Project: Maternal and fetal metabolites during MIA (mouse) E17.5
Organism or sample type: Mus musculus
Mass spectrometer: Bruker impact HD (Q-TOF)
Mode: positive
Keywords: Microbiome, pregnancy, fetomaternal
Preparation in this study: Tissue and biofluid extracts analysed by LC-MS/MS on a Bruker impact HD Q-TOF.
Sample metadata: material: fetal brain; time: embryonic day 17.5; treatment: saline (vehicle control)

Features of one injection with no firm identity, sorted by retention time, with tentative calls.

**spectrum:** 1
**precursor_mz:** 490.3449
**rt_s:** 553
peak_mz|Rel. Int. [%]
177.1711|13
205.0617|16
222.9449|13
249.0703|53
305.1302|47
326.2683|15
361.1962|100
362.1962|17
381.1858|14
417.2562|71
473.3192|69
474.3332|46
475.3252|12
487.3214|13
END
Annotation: Assigned ions: 417.2562 C27H33N2O2+, 361.1962 C23H25N2O2+. Best ion formula, uncertain: C31H44N3O2+.

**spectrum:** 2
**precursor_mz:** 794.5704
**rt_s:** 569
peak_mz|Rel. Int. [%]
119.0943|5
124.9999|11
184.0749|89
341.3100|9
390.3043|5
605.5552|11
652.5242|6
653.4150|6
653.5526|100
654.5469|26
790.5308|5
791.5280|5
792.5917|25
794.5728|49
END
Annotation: Main product ions: 184.0749 C5H15NO4P+, 124.9999 C2H6O4P+. Composition C45H81NO8P+; not identified further.

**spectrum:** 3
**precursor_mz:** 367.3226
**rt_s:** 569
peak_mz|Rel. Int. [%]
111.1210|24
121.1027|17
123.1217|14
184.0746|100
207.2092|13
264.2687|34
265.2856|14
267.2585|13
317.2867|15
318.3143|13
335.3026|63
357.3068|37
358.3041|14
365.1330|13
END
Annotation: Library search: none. No confident formula. By mass alone: 121.1027 C9H13+.
